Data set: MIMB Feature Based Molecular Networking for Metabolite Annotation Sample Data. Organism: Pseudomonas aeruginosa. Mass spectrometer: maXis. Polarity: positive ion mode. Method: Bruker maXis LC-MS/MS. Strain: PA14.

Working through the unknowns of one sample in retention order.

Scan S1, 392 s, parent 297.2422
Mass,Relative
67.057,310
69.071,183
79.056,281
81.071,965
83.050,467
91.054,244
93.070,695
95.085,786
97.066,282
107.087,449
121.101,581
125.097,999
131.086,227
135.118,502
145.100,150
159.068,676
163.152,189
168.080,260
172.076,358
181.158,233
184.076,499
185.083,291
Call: Tentative formulas, best first: C18H33O3+, score 0.81. Under C18H33O3+: fragment formulas: 181.158 C12H21O+, 135.118 C10H15+, 131.086 C10H11+, 125.097 C8H13O+, 121.101 C9H13+, 97.066 C6H9O+, 95.085 C7H11+, 93.070 C7H9+, 91.054 C7H7+, 83.050 C5H7O+, 81.071 C6H9+, 69.071 C5H9+.

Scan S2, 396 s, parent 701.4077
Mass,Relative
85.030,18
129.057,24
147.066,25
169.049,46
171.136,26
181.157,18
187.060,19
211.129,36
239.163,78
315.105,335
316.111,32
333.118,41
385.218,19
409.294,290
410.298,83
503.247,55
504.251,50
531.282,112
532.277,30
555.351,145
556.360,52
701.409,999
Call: Tentatively CCCCCCCCCC(CC(=O)O)OC(=O)CC(CCCCCCC)OC1OC(C)C(O)C(O)C1OC1OC(C)C(O)C(O)C1O or a related isomer (C34H62O13, [M+Na]+). Class: Fatty Acyls. Confidence 0.52.
Ranked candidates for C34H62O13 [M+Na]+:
- CCCCCCCCCC(CC(=O)O)OC(=O)CC(CCCCCCC)OC1OC(C)C(O)C(O)C1OC1OC(C)C(O)C(O)C1O, p=38%
- something else, p=62%
Annotated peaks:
- 701.409 = C34H62NaO13+ (precursor)
- 555.351 = C28H52NaO9+
- 531.282 = C26H43O11+
- 333.118 = C14H21O9+
- 315.105 = C12H20NaO8+
- 187.060 = C8H11O5+
- 181.157 = C10H22NaO+
- 169.049 = C8H9O4+
- 147.066 = C6H11O4+

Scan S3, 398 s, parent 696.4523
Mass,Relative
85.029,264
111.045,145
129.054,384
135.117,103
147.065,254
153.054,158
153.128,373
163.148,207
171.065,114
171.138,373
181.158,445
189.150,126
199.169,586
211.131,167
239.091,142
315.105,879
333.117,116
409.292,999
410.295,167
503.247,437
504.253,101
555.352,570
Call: Ion C34H66NO13+, likely [M+NH4]+ of C34H62O13; structure open. Confidence 0.71.
Ranked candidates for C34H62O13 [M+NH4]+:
- CCCCCCCCCC(CC(=O)OC(CCCCCCC)CC(=O)O)OC1OC(C)C(O)C(O)C1OC1OC(C)C(O)C(O)C1O, p=9%
- CCCCCCCCCC(CC(=O)O)OC(=O)CC(CCCCCCC)OC1OC(C)C(O)C(O)C1OC1OC(C)C(O)C(O)C1O, p=7%
- CCCCCCCCCC(CC(=O)O)OC(=O)CC(CCCCCCC)OC1OC(C)C(O)C(O)C1(O)C1OC(C)C(O)C(O)C1O, p=4%
- something else, p=80%
Annotated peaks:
- 333.117 = C14H21O9+
- 239.091 = C12H15O5+
- 199.169 = C12H23O2+
- 189.150 = C10H21O3+
- 181.158 = C12H21O+
- 171.138 = C10H19O2+
- 171.065 = C8H11O4+
- 163.148 = C12H19+
- 153.128 = C10H17O+
- 153.054 = C8H9O3+
- 147.065 = C6H11O4+
- 135.117 = C10H15+
- 129.054 = C6H9O3+
- 111.045 = C6H7O2+
- 85.029 = C4H5O2+

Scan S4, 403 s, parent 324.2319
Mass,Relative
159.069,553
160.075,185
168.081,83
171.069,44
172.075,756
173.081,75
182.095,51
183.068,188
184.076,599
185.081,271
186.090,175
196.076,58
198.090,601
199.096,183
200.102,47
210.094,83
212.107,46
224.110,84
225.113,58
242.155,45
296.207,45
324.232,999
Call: Tentative formulas, best first: C22H30NO+, score 0.84. If right, neutral C22H29NO, [M+H]+. Under C22H30NO+: assigned ions: 242.155 C16H20NO+, 212.107 C14H14NO+, 196.076 C13H10NO+, 186.090 C12H12NO+, 184.076 C12H10NO+, 172.075 C11H10NO+, 168.081 C12H10N+, 160.075 C10H10NO+.

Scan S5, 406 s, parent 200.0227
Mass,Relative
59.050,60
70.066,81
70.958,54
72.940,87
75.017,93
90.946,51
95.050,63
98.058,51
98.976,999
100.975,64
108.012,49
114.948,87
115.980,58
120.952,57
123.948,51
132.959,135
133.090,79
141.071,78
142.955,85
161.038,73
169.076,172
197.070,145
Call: Small ions: 95.050 C6H7O+, 59.050 C3H7O+.

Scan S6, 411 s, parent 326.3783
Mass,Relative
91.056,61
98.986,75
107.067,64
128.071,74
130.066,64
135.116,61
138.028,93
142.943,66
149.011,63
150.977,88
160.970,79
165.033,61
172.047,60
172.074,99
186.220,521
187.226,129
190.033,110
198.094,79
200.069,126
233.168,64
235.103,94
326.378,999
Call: Ion formula probably C22H48N+.

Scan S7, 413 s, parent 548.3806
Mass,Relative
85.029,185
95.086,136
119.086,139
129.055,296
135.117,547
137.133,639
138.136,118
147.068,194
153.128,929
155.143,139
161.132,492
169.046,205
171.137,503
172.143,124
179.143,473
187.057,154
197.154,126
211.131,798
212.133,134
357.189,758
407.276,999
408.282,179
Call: The ion is C28H54NO9+. Class: Fatty Acyls. Confidence 0.94.
Annotated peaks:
- 197.154 = C12H21O2+
- 179.143 = C12H19O+
- 171.137 = C10H19O2+
- 161.132 = C12H17+
- 155.143 = C10H19O+
- 153.128 = C10H17O+
- 137.133 = C10H17+
- 135.117 = C10H15+
- 129.055 = C6H9O3+
- 119.086 = C9H11+
- 95.086 = C7H11+
- 85.029 = C4H5O2+

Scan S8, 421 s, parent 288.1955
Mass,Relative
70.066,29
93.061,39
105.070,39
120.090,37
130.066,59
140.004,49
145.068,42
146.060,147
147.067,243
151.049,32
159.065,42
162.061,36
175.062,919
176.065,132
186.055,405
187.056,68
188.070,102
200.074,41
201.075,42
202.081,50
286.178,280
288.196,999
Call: The ion is C18H26NO2+. A better scan would help confirm this. Confidence 0.97.
Annotated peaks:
- 288.196 = C18H26NO2+ (precursor)
- 188.070 = C11H10NO2+
- 175.062 = C10H9NO2+•
- 147.067 = C9H9NO+•
- 146.060 = C9H8NO+
- 130.066 = C9H8N+
- 105.070 = C8H9+

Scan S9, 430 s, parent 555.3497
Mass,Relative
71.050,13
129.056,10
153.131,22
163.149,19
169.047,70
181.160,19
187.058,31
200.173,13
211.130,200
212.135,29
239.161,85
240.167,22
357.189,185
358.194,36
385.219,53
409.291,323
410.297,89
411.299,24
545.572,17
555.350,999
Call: Tentatively CCCCCCCCCC(CC(=O)O)OC(=O)CC(CCCCCCC)OC1OC(C)C(O)C(O)C1O or a related isomer (C28H52O9, [M+Na]+). Class: Fatty Acyls. Confidence 0.52.
Ranked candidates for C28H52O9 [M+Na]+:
- CCCCCCCCCC(CC(=O)O)OC(=O)CC(CCCCCCC)OC1OC(C)C(O)C(O)C1O, p=40%
- CCCCCCCCCC(CC(=O)OC(CCCCCCC)CC(=O)O)OC1OC(C)C(O)C(O)C1O, p=15%
- something else, p=45%
Annotated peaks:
- 555.350 = C28H52NaO9+ (precursor)
- 409.291 = C22H42NaO5+
- 385.219 = C18H34NaO7+
- 357.189 = C16H30NaO7+
- 239.161 = C12H24NaO3+
- 211.130 = C10H20NaO3+
- 187.058 = C6H12NaO5+
- 181.160 = C12H21O+
- 169.047 = C6H10NaO4+
- 163.149 = C12H19+

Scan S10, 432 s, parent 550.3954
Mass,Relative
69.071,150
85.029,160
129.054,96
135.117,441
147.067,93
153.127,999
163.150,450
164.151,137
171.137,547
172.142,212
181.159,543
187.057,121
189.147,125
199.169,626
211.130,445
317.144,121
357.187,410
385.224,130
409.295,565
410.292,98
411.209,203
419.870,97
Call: Ion C28H56NO9+, likely [M+NH4]+ of C28H52O9; structure open. Class: Fatty Acyls. Confidence 0.97.
Ranked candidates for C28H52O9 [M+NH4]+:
- CCCCCCCCCC(CC(=O)O)OC(=O)CC(CCCCCCC)OC1OC(C)C(O)C(O)C1O, p=20%
- CCCCCCCCCC(CC(=O)OC(CCCCCCC)CC(=O)O)OC1OC(C)C(O)C(O)C1O, p=16%
- something else, p=64%
Annotated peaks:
- 199.169 = C12H23O2+
- 181.159 = C12H21O+
- 171.137 = C10H19O2+
- 153.127 = C10H17O+
- 135.117 = C10H15+
- 129.054 = C6H9O3+
- 85.029 = C4H5O2+

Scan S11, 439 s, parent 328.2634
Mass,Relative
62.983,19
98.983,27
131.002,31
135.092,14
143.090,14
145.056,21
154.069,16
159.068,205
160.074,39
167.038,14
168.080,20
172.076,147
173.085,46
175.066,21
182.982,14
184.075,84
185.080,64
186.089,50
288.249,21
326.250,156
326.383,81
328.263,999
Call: Tentative formulas, best first: C22H34NO+, score 0.54. If right, neutral C22H33NO, [M+H]+. Under C22H34NO+: assigned ions: 172.076 C11H10NO+, 168.080 C12H10N+.

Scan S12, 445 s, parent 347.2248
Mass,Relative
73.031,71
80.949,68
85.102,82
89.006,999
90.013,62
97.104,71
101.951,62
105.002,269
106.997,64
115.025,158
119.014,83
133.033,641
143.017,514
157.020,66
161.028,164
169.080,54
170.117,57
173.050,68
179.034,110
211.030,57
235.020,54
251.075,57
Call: Tentatively 3-(3-dodecoxy-3-oxopropyl)sulfanylpropanoic acid, CCCCCCCCCCCCOC(=O)CCSCCC(=O)O or a related isomer (C18H34O4S, [M+H]+). Confidence 0.54.
Ranked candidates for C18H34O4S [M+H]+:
- 3-(3-dodecoxy-3-oxopropyl)sulfanylpropanoic acid, CCCCCCCCCCCCOC(=O)CCSCCC(=O)O, p=54%
- something else, p=46%
Annotated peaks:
- 161.028 = C6H9O3S+
- 143.017 = C6H7O2S+
- 133.033 = C5H9O2S+
- 89.006 = C3H5OS+
- 85.102 = C6H13+

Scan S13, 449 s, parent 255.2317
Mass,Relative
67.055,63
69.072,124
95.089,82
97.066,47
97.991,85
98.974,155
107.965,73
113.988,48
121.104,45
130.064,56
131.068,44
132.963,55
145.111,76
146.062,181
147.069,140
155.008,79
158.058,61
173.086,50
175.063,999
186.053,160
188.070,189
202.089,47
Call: Ion formula probably C16H31O2+. Some main peaks are unassigned, so the spectrum may be mixed.

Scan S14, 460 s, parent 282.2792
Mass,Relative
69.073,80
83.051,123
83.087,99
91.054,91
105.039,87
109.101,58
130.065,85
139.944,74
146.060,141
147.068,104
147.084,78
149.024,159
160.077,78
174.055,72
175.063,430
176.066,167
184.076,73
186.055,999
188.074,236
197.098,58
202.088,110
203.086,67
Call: Ion formula probably C18H36NO+. Some main peaks are unassigned, so the spectrum may be mixed.

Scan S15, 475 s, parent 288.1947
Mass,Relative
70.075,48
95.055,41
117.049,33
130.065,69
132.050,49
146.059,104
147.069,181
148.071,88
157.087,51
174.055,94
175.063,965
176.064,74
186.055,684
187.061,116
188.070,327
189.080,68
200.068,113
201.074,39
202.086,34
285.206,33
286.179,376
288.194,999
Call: The ion is C18H26NO2+.

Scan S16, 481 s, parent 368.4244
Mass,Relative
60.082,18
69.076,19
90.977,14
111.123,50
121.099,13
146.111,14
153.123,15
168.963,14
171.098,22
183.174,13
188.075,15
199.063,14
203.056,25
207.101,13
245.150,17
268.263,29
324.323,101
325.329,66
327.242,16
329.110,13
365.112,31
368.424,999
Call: Ion formula probably C25H54N+.

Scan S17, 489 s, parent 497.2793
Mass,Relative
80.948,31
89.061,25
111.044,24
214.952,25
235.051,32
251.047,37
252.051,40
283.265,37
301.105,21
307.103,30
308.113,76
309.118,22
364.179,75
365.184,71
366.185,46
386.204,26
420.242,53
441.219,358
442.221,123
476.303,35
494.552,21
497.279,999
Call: Ion C28H43NaO4P+, likely [M+Na]+ of C28H43O4P; structure open. Class: Organic phosphoric acids and derivatives. Another ion of the same compound would help confirm this. Confidence 0.84.
Annotated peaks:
- 497.279 = C28H43NaO4P+ (precursor)
- 441.219 = C24H35NaO4P+
- 365.184 = C18H31NaO4P+
- 252.051 = C10H14NaO4P+•

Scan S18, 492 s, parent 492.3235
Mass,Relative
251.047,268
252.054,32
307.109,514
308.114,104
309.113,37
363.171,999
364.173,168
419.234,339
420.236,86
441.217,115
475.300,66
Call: [M+NH4]+ of C28H43O4P; best candidate, uncertain: bis(2,4-ditert-butylphenyl) hydrogen phosphate, CC(C)(C)c1ccc(OP(=O)(O)Oc2ccc(C(C)(C)C)cc2C(C)(C)C)c(C(C)(C)C)c1. Class: Organic phosphoric acids and derivatives. Confidence 0.62.
Ranked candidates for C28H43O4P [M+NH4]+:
- bis(2,4-ditert-butylphenyl) hydrogen phosphate, CC(C)(C)c1ccc(OP(=O)(O)Oc2ccc(C(C)(C)C)cc2C(C)(C)C)c(C(C)(C)C)c1, p=62%
- bis(2,6-ditert-butylphenyl) hydrogen phosphate, CC(C)(C)c1cccc(C(C)(C)C)c1OP(=O)(O)Oc1c(C(C)(C)C)cccc1C(C)(C)C, p=4%
- bis(3,5-ditert-butylphenyl) hydrogen phosphate, CC(C)(C)c1cc(OP(=O)(O)Oc2cc(C(C)(C)C)cc(C(C)(C)C)c2)cc(C(C)(C)C)c1, p=3%
- something else, p=31%
Annotated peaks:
- 475.300 = C28H44O4P+
- 419.234 = C24H36O4P+
- 363.171 = C20H28O4P+
- 307.109 = C16H20O4P+
- 251.047 = C12H12O4P+

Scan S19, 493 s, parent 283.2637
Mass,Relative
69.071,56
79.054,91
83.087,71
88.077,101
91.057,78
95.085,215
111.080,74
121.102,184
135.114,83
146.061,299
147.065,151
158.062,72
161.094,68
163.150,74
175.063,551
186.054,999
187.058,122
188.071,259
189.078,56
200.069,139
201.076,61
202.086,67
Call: Ion formula probably C18H35O2+. A better scan would help confirm this. Some main peaks are unassigned, so the spectrum may be mixed.

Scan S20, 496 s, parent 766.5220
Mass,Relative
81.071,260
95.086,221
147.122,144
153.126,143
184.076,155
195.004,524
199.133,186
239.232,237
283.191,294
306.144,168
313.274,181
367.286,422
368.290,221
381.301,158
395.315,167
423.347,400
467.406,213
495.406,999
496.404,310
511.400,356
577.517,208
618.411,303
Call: Small ions: 95.086 C7H11+, 81.071 C6H9+.

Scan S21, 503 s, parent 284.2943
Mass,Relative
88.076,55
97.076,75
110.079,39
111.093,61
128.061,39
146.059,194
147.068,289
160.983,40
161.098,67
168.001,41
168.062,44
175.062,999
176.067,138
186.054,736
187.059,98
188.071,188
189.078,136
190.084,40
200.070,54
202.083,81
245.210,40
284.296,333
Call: Ion formula probably C18H38NO+. Some main peaks are unassigned, so the spectrum may be mixed.

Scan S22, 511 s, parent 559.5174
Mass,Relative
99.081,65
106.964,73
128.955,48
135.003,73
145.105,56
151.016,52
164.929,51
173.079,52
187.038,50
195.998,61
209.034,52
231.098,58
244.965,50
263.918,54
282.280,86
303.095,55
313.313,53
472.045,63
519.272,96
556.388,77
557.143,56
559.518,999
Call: Ion formula probably C34H68N2NaO2+. Another ion of the same compound would help confirm this.
